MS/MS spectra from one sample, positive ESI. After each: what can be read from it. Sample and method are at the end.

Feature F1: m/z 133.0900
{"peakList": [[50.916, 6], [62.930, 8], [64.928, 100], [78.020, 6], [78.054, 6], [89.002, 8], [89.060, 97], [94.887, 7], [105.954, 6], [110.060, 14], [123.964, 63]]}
No confident formula. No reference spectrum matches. tR 11.7 min.

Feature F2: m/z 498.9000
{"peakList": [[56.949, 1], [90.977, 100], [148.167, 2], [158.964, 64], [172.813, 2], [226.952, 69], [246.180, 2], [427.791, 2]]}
Likely salt cluster ion: C7H3O10F6Na6+. tR 11.8 min.

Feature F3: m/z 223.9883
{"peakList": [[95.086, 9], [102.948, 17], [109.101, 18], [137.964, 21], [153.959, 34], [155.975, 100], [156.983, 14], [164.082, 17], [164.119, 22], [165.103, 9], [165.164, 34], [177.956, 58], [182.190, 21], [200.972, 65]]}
Likely inorganic or metal-containing ion. tR 11.8 min.

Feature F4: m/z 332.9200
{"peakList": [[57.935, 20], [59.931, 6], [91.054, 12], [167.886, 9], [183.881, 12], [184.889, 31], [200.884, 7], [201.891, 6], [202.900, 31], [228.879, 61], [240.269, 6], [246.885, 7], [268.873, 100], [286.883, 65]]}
Likely inorganic or metal-containing ion. tR 11.8 min.

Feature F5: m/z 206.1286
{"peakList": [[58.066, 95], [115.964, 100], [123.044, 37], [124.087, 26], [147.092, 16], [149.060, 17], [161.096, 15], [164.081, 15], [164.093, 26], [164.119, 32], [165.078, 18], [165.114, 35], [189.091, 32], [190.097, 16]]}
Ion formula probably C11H16N3O+. This scan alone may not settle the call. tR 11.7 min.

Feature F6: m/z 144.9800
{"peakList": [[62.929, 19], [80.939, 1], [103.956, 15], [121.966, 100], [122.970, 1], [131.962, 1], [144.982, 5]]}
Likely inorganic or metal-containing ion. This scan alone may not settle the call. tR 11.6 min.

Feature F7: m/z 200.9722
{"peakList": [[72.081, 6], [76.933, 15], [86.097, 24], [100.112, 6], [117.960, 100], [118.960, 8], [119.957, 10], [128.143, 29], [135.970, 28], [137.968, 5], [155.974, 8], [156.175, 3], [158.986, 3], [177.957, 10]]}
Likely inorganic or metal-containing ion. tR 11.8 min.

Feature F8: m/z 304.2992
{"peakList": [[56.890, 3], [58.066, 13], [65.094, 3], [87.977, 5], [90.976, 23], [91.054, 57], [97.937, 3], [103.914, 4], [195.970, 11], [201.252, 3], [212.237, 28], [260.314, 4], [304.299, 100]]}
[M]+ of C21H38N; probably Benzododecinium, CCCCCCCCCCCC[N+](C)(C)Cc1ccccc1 or a near isomer. Class: Benzene and substituted derivatives. This scan alone may not settle the call. tR 11.8 min.
Peak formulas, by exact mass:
- 58.066 C3H8N+
- 91.054 C7H7+
- 212.237 C14H30N+
- 304.299 precursor
Chance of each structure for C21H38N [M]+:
- 84% Benzododecinium, CCCCCCCCCCCC[N+](C)(C)Cc1ccccc1
- 16% something else

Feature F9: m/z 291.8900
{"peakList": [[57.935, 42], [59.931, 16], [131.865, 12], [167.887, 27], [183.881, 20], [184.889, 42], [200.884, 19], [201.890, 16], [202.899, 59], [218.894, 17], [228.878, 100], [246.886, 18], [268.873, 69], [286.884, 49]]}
Likely inorganic or metal-containing ion. tR 11.9 min.

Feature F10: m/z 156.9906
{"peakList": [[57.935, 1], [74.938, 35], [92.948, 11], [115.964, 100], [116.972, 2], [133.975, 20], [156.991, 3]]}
Likely inorganic or metal-containing ion. tR 11.8 min.

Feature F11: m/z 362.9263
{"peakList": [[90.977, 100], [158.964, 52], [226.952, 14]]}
Likely salt cluster ion: C5H5O10Na6+. tR 11.8 min.

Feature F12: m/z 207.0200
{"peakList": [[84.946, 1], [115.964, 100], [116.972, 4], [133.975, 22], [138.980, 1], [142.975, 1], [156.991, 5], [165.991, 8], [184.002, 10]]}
Likely inorganic or metal-containing ion. This scan alone may not settle the call. tR 11.8 min.

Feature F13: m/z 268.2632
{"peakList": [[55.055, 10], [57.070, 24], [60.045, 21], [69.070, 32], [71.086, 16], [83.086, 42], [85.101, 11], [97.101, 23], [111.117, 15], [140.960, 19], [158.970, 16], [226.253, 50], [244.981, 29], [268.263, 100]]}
Ion C17H34NO+, likely [M+H]+ of C17H33NO; structure open. tR 11.8 min.
Peak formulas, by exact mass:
- 55.055 C4H7+
- 57.070 C4H9+
- 60.045 C2H6NO+
- 69.070 C5H9+
- 71.086 C5H11+
- 83.086 C6H11+
- 85.101 C6H13+
- 97.101 C7H13+
- 111.117 C8H15+
- 226.253 C15H32N+
- 268.263 precursor
Chance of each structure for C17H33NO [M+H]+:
- 26% N-[(E)-pentadec-2-enyl]acetamide, CCCCCCCCCCCCC=CCNC(C)=O
- 74% something else

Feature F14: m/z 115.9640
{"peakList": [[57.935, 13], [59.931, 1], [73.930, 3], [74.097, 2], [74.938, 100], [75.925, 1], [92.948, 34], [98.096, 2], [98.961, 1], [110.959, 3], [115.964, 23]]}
Likely inorganic or metal-containing ion. tR 11.8 min.

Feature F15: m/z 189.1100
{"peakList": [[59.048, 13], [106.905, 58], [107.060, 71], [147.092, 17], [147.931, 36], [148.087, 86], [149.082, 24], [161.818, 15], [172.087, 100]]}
Fragments with one fitting formula: 107.060 C6H7N2+. No confident formula. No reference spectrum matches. tR 11.7 min.

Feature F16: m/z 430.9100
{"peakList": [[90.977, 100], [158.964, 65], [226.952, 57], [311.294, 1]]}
Likely inorganic or metal-containing ion. tR 11.8 min.

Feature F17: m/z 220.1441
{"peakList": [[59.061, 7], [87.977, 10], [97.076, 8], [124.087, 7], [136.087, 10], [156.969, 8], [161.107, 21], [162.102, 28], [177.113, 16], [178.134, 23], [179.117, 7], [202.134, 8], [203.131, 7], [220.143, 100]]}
Mass differences fit H2O to 202.134, C2H2O to 178.134. Tentative formulas, best first: C12H18N3O+, score 0.80. The first would be C12H17N3O as [M+H]+. Under C12H18N3O+: assigned ions: 202.134 C12H16N3+, 178.134 C10H16N3+, 162.102 C9H12N3+, 161.107 C10H13N2+, 136.087 C7H10N3+, 124.087 C6H10N3+, 97.076 C5H9N2+, 59.061 C2H7N2+. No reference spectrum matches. tR 11.8 min.

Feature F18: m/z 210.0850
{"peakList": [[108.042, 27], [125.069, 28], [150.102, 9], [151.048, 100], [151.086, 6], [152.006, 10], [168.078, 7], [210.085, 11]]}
Ion formula probably C7H13N3NaO3+. tR 11.7 min.
Peak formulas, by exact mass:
- 108.042 C4H7NNaO+
- 125.069 C4H10N2NaO+
- 151.048 C5H8N2NaO2+
- 152.006 C3H3N3NaO3+
- 210.085 precursor
Chance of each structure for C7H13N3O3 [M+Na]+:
- 17% CC(=O)NC(=O)NC(C)NC(C)=O (in silico)
- 83% something else

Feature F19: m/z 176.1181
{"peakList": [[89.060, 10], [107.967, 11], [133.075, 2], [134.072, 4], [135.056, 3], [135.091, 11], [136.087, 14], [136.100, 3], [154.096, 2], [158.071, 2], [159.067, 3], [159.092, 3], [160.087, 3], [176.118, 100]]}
The ion is C10H14N3+. This scan alone may not settle the call. tR 11.7 min.
Peak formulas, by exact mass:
- 133.075 C8H9N2+
- 134.072 C7H8N3+
- 135.091 C8H11N2+
- 136.087 C7H10N3+
- 136.100 C8H12N2+•
- 159.092 C10H11N2+
- 160.087 C9H10N3+
- 176.118 precursor

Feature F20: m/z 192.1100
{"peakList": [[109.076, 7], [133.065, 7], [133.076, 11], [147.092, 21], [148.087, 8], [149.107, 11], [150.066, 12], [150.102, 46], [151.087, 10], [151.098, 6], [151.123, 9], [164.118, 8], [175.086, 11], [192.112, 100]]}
Fragments with one fitting formula: 151.098 C7H11N4+, 150.102 C8H12N3+, 148.087 C8H10N3+, 109.076 C6H9N2+. No confident formula. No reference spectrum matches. tR 11.7 min.

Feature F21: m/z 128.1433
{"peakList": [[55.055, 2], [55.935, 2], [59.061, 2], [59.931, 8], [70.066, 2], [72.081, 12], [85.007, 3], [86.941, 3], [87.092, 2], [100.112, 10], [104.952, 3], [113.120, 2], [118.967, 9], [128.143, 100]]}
Ion formula probably C8H18N+. tR 11.8 min.

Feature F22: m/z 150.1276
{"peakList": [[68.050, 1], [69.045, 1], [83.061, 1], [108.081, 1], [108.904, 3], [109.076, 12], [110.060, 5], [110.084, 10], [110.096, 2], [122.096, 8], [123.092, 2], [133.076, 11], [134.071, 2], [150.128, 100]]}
The ion is C10H16N+. tR 11.8 min.

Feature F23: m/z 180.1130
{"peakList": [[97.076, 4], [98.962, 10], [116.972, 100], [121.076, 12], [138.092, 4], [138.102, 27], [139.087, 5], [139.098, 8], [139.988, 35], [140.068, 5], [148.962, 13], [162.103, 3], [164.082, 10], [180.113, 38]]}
The ion is C9H14N3O+. This scan alone may not settle the call. Some main peaks are unassigned, so the spectrum may be mixed. tR 11.7 min.

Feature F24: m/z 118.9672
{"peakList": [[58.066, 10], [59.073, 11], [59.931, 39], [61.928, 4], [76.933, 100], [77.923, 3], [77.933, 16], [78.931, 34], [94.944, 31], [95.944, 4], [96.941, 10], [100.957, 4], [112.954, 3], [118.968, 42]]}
Likely inorganic or metal-containing ion. tR 11.9 min.

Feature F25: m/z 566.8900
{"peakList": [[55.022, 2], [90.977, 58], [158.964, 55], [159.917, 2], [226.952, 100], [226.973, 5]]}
Likely inorganic or metal-containing ion. tR 11.8 min.

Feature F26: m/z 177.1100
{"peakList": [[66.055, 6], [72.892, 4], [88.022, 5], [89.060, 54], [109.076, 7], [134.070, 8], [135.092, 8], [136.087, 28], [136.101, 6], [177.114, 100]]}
The ion at 89.060 would be the monomer if this is a proton-bound dimer. Fragments with one fitting formula: 109.076 C6H9N2+. No confident formula. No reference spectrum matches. tR 11.7 min.

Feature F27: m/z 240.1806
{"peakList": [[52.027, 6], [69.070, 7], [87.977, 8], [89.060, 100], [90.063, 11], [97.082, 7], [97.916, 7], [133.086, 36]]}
Ion formula probably C10H26NO5+. tR 11.7 min.
Peak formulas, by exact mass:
- 69.070 C5H9+
- 89.060 C4H9O2+
Chance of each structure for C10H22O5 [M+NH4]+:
- 48% 3,6,9,12-Tetraoxatetradecan-1-ol, CCOCCOCCOCCOCCO
- 52% something else

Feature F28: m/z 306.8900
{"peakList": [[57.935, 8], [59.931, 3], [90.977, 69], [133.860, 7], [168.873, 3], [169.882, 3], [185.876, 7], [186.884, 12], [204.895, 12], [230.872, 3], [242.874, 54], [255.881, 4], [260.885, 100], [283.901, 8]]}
Likely inorganic or metal-containing ion. tR 11.8 min.

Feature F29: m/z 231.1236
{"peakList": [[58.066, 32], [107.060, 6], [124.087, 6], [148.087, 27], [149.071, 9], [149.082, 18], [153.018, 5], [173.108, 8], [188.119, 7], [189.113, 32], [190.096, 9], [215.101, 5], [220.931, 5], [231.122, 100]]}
Mass differences fit C2H2O to 189.113, HNCO to 188.119. Tentative formulas, best first: C12H15N4O+, score 0.78. The first would be C12H14N4O as [M+H]+. Under C12H15N4O+: main product ions: 189.113 C10H13N4+, 188.119 C11H14N3+, 173.108 C11H13N2+, 149.082 C7H9N4+, 149.071 C8H9N2O+, 148.087 C8H10N3+, 124.087 C6H10N3+, 107.060 C6H7N2+, 58.066 C3H8N+. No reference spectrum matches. tR 11.7 min.

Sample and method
Sample origin: Mus musculus
MS platform: Q Exactive
Preparation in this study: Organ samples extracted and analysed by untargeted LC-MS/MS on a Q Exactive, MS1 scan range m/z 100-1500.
Run details: material: thymus; sex: female
Data set: ABX 3D Mouse Plates 22-28
